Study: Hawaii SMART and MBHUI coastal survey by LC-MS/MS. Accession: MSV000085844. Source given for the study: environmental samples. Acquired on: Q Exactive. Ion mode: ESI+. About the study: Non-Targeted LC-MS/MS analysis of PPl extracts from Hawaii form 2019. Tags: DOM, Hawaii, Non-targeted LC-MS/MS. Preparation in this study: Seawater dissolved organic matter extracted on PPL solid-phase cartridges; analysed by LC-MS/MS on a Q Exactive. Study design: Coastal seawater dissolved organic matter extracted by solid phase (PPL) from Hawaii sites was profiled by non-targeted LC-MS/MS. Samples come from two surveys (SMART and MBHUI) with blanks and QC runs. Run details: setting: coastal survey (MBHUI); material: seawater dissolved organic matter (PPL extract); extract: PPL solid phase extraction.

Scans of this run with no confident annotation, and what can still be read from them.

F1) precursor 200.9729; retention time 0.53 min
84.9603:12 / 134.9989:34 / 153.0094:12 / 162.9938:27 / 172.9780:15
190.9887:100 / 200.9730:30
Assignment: Reads as calcium adduct ion (CaC8H3NO3+).

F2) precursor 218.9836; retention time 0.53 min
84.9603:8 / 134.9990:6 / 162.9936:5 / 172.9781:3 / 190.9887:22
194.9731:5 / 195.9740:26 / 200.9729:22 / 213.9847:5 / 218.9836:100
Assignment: Likely inorganic or metal-containing ion.

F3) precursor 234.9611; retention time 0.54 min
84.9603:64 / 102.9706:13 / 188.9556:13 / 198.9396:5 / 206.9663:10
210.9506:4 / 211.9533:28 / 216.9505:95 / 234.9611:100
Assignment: Likely inorganic or metal-containing ion.

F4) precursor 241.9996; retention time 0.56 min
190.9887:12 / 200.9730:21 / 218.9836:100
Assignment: Likely inorganic or metal-containing ion.

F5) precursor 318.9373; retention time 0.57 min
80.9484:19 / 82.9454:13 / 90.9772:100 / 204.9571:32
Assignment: Likely inorganic or metal-containing ion.

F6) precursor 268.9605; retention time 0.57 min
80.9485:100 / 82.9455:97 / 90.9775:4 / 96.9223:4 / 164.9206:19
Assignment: Likely inorganic or metal-containing ion.

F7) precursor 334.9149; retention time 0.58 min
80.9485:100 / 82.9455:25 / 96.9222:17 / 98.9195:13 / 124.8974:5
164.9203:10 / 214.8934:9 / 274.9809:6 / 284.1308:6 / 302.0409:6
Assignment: Likely inorganic or metal-containing ion.

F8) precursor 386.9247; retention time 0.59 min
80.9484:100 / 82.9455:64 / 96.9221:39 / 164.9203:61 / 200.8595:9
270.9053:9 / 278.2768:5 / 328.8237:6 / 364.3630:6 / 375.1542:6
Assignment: Likely inorganic or metal-containing ion.

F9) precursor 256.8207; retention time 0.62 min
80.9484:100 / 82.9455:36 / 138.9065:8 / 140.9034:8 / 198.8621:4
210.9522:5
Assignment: Likely inorganic or metal-containing ion.

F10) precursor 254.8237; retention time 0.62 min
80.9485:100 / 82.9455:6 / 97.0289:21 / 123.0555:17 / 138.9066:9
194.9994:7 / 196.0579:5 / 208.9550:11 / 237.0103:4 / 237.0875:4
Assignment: Reads as salt cluster ion (Cl4Na5+).

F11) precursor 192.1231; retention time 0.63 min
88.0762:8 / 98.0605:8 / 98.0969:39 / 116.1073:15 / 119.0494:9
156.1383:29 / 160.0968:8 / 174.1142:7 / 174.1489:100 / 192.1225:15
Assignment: Composition C8H18NO4+; not identified further. This scan alone may not settle the call.

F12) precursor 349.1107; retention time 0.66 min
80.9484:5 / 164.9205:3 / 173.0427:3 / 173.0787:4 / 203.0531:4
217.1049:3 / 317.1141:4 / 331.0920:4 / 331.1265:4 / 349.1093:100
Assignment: Neutral losses: C6H10O4 to 203.0531, C6H8O6 to 173.0787. No confident formula. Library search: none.

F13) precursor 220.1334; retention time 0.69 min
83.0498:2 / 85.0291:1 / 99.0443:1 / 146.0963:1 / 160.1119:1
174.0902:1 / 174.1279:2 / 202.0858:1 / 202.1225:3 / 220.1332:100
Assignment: Tentative composition C13H18NO2+.
Annotated peaks: m/z 83.0498 C5H7O+; m/z 85.0291 C4H5O2+; m/z 99.0443 C5H7O2+; m/z 146.0963 C10H12N+ loss of C3H6O2; m/z 160.1119 C11H14N+ loss of C2H4O2; m/z 174.1279 C12H16N+ loss of CH2O2; m/z 202.1225 C13H16NO+ loss of H2O; m/z 220.1332 C13H18NO2+ (precursor)

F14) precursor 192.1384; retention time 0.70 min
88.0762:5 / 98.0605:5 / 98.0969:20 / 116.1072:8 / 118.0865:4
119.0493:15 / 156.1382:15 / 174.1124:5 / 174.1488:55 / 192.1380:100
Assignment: Composition C12H18NO+; not identified further.

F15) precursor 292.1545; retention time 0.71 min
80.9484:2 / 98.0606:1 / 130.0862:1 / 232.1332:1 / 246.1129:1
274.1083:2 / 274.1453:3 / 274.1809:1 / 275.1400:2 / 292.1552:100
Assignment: Tentative composition C16H22NO4+.
Annotated peaks: m/z 98.0606 C5H8NO+; m/z 130.0862 C6H12NO2+; m/z 232.1332 C14H18NO2+ loss of C2H4O2; m/z 246.1129 C14H16NO3+ loss of C2H6O; m/z 274.1453 C16H20NO3+ loss of H2O; m/z 292.1552 C16H22NO4+ (precursor)

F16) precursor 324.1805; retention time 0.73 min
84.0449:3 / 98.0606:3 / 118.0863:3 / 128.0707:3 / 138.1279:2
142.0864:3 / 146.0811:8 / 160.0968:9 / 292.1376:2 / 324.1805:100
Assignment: Tentative composition C17H26NO5+.
Annotated peaks: m/z 84.0449 C4H6NO+; m/z 98.0606 C5H8NO+; m/z 118.0863 C5H12NO2+; m/z 128.0707 C6H10NO2+; m/z 138.1279 C9H16N+; m/z 142.0864 C7H12NO2+; m/z 146.0811 C6H12NO3+; m/z 160.0968 C7H14NO3+; m/z 324.1805 C17H26NO5+ (precursor)

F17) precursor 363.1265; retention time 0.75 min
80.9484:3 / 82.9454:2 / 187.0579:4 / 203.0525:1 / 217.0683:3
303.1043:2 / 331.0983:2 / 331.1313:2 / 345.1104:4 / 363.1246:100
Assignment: Reads as calcium adduct ion (CaC13H27N2O5S+).

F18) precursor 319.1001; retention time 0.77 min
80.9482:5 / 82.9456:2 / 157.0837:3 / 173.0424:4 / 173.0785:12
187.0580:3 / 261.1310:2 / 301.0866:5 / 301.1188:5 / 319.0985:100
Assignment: Neutral losses: C5H8O4 to 187.0580, C6H10O4 to 173.0424. No confident formula. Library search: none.

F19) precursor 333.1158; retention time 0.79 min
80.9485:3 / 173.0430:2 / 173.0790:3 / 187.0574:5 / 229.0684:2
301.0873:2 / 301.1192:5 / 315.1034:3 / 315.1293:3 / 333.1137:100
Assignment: Reads as calcium adduct ion (CaC12H25N2O4S+).

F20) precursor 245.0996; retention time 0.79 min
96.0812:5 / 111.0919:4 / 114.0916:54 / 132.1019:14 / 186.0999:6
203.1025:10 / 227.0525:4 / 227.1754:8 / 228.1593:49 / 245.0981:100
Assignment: Fragments with one fitting formula: 114.0916 C6H12NO+, 111.0919 C6H11N2+, 96.0812 C6H10N+. No confident formula. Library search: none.

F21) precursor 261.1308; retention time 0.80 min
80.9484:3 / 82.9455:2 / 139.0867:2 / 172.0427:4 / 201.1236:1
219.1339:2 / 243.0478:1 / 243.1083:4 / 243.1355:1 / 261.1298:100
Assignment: Fragments with one fitting formula: 139.0867 C7H11N2O+. No confident formula. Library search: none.

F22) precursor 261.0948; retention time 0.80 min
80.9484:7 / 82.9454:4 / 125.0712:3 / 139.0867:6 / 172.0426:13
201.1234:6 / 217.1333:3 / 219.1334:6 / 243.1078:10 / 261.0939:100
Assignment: Fragments with one fitting formula: 139.0867 C7H11N2O+, 125.0712 C6H9N2O+. No confident formula. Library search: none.

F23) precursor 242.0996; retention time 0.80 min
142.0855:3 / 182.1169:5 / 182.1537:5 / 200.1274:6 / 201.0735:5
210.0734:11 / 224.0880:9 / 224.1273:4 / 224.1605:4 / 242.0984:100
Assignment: Neutral losses: CH4O to 210.0734. No confident formula. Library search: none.

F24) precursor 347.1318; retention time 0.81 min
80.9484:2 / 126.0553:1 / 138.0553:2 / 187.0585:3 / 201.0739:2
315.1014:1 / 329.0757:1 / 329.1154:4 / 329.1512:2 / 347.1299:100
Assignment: Neutral losses: C6H10O4 to 201.0739. Fragments with one fitting formula: 138.0553 C7H8NO2+, 126.0553 C6H8NO2+. No confident formula. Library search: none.

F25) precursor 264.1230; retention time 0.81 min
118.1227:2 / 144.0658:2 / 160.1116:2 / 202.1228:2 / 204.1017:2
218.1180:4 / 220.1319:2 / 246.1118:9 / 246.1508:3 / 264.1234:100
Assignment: Composition C14H18NO4+; not identified further.

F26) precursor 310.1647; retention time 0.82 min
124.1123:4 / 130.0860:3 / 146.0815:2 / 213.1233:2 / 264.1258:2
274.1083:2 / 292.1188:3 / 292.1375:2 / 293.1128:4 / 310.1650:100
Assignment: Tentative composition C16H24NO5+.
Annotated peaks: m/z 124.1123 C8H14N+; m/z 130.0860 C6H12NO2+; m/z 146.0815 C6H12NO3+; m/z 310.1650 C16H24NO5+ (precursor)

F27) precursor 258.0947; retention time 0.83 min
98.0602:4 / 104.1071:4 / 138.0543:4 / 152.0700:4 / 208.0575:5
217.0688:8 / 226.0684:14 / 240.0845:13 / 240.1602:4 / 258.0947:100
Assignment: Tentative composition C9H17NNaO6+.
Candidates for C9H17NO6 [M+Na]+, with the chance of each: Methyl 2-acetamido-2-deoxy-glucopyranoside, COC1OC(CO)C(O)C(O)C1NC(C)=O 0.19; COC1C(O)C(CO)OC(O)C1NC(C)=O 0.08; none of these 0.73
Annotated peaks: m/z 98.0602 C5H8NO+; m/z 104.1071 C5H14NO+; m/z 217.0688 C7H14NaO6+ loss of C2H3N; m/z 226.0684 C8H13NNaO5+ loss of CH4O; m/z 240.0845 C9H15NNaO5+ loss of H2O; m/z 258.0947 C9H17NNaO6+ (precursor)

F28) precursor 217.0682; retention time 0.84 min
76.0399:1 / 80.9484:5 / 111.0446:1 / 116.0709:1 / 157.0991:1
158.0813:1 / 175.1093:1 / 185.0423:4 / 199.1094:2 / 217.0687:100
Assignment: Tentative composition C7H14NaO6+. This scan alone may not settle the call.

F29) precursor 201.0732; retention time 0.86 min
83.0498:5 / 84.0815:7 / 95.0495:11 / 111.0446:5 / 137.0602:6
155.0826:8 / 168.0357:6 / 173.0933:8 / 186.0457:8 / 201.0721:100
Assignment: No confident formula. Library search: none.

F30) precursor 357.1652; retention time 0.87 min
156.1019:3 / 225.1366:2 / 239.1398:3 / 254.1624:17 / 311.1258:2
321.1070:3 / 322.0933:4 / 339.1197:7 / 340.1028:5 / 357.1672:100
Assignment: Fragments with one fitting formula: 156.1019 C8H14NO2+. No confident formula. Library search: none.

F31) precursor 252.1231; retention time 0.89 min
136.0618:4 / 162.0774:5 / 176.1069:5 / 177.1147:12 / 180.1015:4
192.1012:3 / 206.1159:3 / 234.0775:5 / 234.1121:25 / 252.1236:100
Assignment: Composition C13H18NO4+; not identified further.

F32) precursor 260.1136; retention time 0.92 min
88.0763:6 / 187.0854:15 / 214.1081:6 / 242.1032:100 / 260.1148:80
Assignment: Likely formula C12H13N5O2 ([M+H]+, ion C12H14N5O2+).

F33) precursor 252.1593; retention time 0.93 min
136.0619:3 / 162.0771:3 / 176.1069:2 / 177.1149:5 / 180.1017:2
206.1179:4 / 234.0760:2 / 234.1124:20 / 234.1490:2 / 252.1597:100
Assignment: Composition C14H22NO3+; not identified further. Another ion of the same compound would help confirm this.

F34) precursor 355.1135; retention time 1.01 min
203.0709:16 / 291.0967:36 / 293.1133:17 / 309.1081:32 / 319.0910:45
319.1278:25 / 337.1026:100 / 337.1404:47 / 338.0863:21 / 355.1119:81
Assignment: Likely formula C15H18N2O8 ([M+H]+, ion C15H19N2O8+).
